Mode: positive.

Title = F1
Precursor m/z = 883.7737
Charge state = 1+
627.5945 ... 1.000 = C39H79O5+
599.6021 ... 0.877
601.5912 ... 0.704
605.6002 ... 0.091
628.5660 ... 0.079
600.5793 ... 0.073
577.5853 ... 0.071
579.6147 ... 0.066
602.6907 ... 0.045
$$$$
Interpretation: C55H104NaO6+; most likely C55H104O6 as [M+Na]+. No structure assigned. Likely class: Glycerolipids. This scan alone may not settle the call. Observed at 28.9 min.

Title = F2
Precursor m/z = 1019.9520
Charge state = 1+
1019.9539 ... 1.000 = precursor
369.3527 ... 0.273 = C27H45+
737.6987 ... 0.117 = C54H89+
147.1172 ... 0.107 = C11H15+
161.1331 ... 0.105 = C12H17+
95.0856 ... 0.090 = C7H11+
689.6257 ... 0.088 = C48H81O2+
135.1172 ... 0.082 = C10H15+
149.1329 ... 0.082 = C11H17+
109.1013 ... 0.079 = C8H13+
$$$$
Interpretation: C72H123O2+; most likely C72H122O2 as [M+H]+. No structure assigned. This scan alone may not settle the call. Observed at 29.3 min.
Candidates for C72H122O2 [M+H]+, with the chance of each: CC(C)CCCC(C)C1CCC2C3CC=C4CC(CCCCCCCCC=CCCCCCCCC(=O)OC5CCC6(C)C(=CCC7C6CCC6(C)C(C(C)CCCC(C)C)CCC76)C5)CCC4(C)C3CCC12C (0.25) | not listed (0.75)

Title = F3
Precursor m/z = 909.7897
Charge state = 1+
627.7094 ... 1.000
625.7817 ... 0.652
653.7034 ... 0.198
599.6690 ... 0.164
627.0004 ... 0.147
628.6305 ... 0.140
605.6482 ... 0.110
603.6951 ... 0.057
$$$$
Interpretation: Ion formula C57H106NaO6+; adduct and structure open. This scan alone may not settle the call. Observed at 28.7 min.

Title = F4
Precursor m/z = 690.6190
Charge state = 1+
369.4111 ... 1.000 = C25H53O+
673.6758 ... 0.293
672.5172 ... 0.086
$$$$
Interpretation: Tentatively the lipid CE 20:4 (C47H76O2, [M+NH4]+). This scan alone may not settle the call. Observed at 28.3 min.

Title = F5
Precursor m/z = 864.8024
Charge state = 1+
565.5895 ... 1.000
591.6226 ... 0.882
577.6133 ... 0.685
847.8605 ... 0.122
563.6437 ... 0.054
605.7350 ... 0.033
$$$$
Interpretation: Ion formula C54H106NO6+; adduct and structure open. This scan alone may not settle the call. Observed at 28.4 min.

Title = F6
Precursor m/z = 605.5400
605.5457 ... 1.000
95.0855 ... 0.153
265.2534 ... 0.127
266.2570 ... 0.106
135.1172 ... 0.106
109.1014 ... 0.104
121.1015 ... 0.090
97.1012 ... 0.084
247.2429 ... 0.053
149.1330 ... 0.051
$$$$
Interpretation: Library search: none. Formula: undetermined. Small ions: 149.1330 C11H17+, 135.1172 C10H15+, 121.1015 C9H13+, 109.1014 C8H13+, 97.1012 C7H13+, 95.0855 C7H11+. Observed at 28.2 min.

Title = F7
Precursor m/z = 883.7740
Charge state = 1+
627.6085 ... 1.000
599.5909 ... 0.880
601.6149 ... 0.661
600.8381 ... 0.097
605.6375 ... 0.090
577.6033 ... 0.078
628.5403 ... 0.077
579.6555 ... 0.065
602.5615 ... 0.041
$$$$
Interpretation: Ion formula C55H104NaO6+; adduct and structure open. This scan alone may not settle the call. Observed at 28.8 min.

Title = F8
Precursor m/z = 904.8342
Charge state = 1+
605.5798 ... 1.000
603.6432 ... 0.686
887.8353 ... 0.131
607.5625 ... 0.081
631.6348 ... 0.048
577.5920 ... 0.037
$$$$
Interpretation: Best ion formula, uncertain: C57H110NO6+. Observed at 28.9 min.

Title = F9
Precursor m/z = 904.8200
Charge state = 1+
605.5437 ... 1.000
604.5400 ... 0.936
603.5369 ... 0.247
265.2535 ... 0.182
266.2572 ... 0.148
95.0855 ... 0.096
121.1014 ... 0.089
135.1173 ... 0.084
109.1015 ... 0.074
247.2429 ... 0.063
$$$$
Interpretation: Best ion formula, uncertain: C56H107N2O6+. What was isolated is the M+1 isotope of that ion. Observed at 28.2 min.

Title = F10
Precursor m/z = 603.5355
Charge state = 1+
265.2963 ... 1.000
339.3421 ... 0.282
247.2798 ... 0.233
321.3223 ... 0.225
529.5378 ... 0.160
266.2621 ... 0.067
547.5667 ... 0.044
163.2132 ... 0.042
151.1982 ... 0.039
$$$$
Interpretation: Ion formula C39H71O4+; adduct and structure open. This scan alone may not settle the call. Observed at 28.1 min.

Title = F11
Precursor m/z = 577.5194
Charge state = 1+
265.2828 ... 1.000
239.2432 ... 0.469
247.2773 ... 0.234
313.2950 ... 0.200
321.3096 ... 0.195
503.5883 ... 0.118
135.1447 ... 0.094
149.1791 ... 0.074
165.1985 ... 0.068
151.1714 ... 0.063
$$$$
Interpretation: Ion formula C37H69O4+; adduct and structure open. This scan alone may not settle the call. Observed at 28.1 min.

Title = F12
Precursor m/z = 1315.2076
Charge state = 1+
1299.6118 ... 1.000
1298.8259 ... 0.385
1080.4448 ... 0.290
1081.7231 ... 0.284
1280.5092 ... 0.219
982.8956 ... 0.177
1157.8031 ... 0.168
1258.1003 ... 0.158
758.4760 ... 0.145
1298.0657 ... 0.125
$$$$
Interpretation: Best ion formula, uncertain: C90H156NO4+. This ion alone may not settle the call. Much of the strong signal is not assigned to this ion. Observed at 28.6 min.

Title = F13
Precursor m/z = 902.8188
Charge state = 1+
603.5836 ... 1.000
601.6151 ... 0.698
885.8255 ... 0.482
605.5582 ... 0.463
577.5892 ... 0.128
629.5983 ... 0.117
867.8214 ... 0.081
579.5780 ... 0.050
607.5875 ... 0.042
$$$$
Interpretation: Ion formula C57H108NO6+; adduct and structure open. This scan alone may not settle the call. Observed at 28.4 min.

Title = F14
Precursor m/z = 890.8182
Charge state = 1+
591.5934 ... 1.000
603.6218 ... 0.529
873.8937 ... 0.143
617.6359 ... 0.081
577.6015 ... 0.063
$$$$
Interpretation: Ion formula C56H108NO6+; adduct and structure open. This scan alone may not settle the call. Observed at 28.4 min.

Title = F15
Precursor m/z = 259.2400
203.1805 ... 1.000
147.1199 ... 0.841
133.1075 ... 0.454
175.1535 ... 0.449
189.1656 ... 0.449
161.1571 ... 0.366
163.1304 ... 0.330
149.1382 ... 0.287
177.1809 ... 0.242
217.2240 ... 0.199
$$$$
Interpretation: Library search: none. Formula: undetermined. Observed at 28.6 min.

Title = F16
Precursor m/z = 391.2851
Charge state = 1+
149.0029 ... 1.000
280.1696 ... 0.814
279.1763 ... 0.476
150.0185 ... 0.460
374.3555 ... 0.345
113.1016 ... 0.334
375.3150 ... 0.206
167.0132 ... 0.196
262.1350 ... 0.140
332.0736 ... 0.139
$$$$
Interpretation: Best ion formula, uncertain: C24H39O4+. This scan alone may not settle the call. Much of the strong signal is not assigned to this ion. Observed at 29.2 min.

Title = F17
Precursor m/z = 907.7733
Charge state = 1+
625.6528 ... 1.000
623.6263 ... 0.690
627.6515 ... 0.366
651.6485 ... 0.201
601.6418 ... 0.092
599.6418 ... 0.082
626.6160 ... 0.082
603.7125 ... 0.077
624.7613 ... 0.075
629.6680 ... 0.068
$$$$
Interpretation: Ion formula C57H104NaO6+; adduct and structure open. This scan alone may not settle the call. Observed at 28.4 min.

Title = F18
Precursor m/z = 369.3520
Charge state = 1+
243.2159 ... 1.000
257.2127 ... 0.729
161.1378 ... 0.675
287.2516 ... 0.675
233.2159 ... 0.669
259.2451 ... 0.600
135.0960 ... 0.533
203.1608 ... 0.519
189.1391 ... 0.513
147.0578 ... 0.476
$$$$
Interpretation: Best ion formula, uncertain: C27H45+. This scan alone may not settle the call. Much of the strong signal is not assigned to this ion. Observed at 28.8 min.

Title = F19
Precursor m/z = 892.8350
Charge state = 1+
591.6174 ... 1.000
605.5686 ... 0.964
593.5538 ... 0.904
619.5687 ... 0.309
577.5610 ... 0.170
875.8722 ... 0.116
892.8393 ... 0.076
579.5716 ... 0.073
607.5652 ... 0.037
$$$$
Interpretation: Best ion formula, uncertain: C56H110NO6+. Observed at 29.1 min.

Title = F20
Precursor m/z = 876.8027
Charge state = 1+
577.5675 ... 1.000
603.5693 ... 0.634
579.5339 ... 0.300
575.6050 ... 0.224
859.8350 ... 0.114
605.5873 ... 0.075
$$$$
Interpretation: Best ion formula, uncertain: C55H106NO6+. Observed at 28.4 min.

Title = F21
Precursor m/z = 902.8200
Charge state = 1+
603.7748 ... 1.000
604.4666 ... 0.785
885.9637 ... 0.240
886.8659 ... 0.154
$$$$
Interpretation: Best ion formula, uncertain: C57H108NO6+. Observed at 28.1 min.

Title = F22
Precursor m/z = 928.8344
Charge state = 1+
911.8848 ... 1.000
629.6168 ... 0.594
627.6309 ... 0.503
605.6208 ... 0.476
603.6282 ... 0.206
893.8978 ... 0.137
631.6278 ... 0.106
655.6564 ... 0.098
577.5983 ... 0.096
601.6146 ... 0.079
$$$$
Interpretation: Best ion formula, uncertain: C59H110NO6+. Observed at 28.4 min.

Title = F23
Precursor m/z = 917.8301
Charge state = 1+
618.5980 ... 1.000
617.5812 ... 0.579
900.8604 ... 0.498
604.5535 ... 0.464 = C35H74NO6+
603.5829 ... 0.290 = C39H75N2O2+
602.5630 ... 0.116
620.5731 ... 0.109
899.9080 ... 0.108
630.6172 ... 0.104
590.5507 ... 0.075 = C38H72NO3+
$$$$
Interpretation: Best ion formula, uncertain: C57H109N2O6+. This ion alone may not settle the call. Observed at 28.4 min.

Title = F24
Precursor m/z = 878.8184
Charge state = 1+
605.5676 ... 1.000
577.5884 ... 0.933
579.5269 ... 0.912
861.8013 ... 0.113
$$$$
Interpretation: Best ion formula, uncertain: C55H108NO6+. This scan alone may not settle the call. Observed at 28.9 min.

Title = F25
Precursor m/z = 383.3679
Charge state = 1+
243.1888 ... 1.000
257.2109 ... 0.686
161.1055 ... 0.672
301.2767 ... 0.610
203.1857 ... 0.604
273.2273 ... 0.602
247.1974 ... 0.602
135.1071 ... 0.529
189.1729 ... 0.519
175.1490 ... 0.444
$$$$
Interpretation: Ion formula C28H47+; adduct and structure open. This scan alone may not settle the call. Much of the strong signal is not assigned to this ion. Observed at 28.9 min.

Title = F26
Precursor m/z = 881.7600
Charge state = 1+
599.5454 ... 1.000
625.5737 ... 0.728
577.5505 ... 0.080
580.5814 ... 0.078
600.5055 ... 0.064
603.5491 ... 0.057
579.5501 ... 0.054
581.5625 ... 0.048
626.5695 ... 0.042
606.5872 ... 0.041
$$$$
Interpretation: Ion formula C55H102NaO6+; adduct and structure open. This scan alone may not settle the call. Observed at 28.2 min.

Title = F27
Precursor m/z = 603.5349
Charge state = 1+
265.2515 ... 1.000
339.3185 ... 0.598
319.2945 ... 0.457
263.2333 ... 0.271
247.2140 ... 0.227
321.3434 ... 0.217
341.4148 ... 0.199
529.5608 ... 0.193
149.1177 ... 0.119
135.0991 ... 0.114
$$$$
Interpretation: Best ion formula, uncertain: C39H71O4+. Observed at 28.4 min.

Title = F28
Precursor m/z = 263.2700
132.1386 ... 1.000 = C7H18NO+
104.9924 ... 0.058
$$$$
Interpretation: Best ion formula, uncertain: C14H35N2O2+. Observed at 29.1 min.

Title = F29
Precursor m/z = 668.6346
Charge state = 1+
283.2642 ... 1.000 = C18H35O2+
311.2955 ... 0.945 = C20H39O2+
650.6498 ... 0.058
102.1285 ... 0.051
392.0656 ... 0.047
503.6570 ... 0.044
338.2326 ... 0.043
222.2138 ... 0.041
376.6689 ... 0.038
112.1061 ... 0.037
$$$$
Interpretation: [M+NH4]+ of CE 18:1, C45H78O2. This scan alone may not settle the call. Observed at 29.2 min.

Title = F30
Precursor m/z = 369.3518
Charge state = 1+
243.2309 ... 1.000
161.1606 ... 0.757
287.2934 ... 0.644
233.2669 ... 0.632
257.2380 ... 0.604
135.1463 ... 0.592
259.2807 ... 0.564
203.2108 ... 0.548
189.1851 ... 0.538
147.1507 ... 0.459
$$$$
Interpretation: Ion formula C27H45+; adduct and structure open. This scan alone may not settle the call. Much of the strong signal is not assigned to this ion. Observed at 29.3 min.

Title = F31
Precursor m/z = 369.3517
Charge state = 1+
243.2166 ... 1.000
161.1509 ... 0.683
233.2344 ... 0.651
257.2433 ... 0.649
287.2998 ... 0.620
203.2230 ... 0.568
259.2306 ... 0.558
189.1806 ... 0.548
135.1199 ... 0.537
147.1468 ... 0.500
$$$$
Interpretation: Ion formula C27H45+; adduct and structure open. This scan alone may not settle the call. Much of the strong signal is not assigned to this ion. Observed at 28.5 min.

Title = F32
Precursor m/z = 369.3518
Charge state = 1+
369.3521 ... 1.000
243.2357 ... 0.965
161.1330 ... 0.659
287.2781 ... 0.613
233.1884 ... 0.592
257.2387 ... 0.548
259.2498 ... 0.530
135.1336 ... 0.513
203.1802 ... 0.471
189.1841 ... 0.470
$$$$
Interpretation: Best ion formula, uncertain: C27H45+. This scan alone may not settle the call. Much of the strong signal is not assigned to this ion. Observed at 28.6 min.

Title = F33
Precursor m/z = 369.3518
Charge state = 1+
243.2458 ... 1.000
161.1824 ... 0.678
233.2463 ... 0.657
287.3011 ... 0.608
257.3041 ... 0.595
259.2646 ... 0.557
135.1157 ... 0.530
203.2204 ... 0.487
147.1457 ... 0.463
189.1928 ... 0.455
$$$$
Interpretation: Ion formula C27H45+; adduct and structure open. This scan alone may not settle the call. Much of the strong signal is not assigned to this ion. Observed at 28.2 min.

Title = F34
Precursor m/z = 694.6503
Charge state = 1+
311.2953 ... 1.000 = C20H39O2+
309.2798 ... 0.868 = C20H37O2+
676.7048 ... 0.259
339.3263 ... 0.202 = C22H43O2+
153.0916 ... 0.132 = C9H13O2+
184.0738 ... 0.104
325.2138 ... 0.071
398.2190 ... 0.064
397.2386 ... 0.058
211.0923 ... 0.057
$$$$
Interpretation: Best ion formula, uncertain: C47H84NO2+. Observed at 29.1 min.
Candidates for C47H80O2 [M+NH4]+, with the chance of each: CCC=CCC=CCC=CCCCCCCCC(=O)OC1CCC2(C)C(CCC3C2CCC2(C)C(C(C)CCC(CC)C(C)C)CCC32)C1 (0.30) | CCCCCCCCCC=CCCCCCCCC(=O)OC1CCC2(C)C(=CCC3C2CCC2(C)C(C(C)C=CC(C)C(C)C)CCC32)C1 (0.03) | not listed (0.67)

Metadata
Organism or sample type: Homo sapiens
Acquired on: LTQ Velos ETD
Run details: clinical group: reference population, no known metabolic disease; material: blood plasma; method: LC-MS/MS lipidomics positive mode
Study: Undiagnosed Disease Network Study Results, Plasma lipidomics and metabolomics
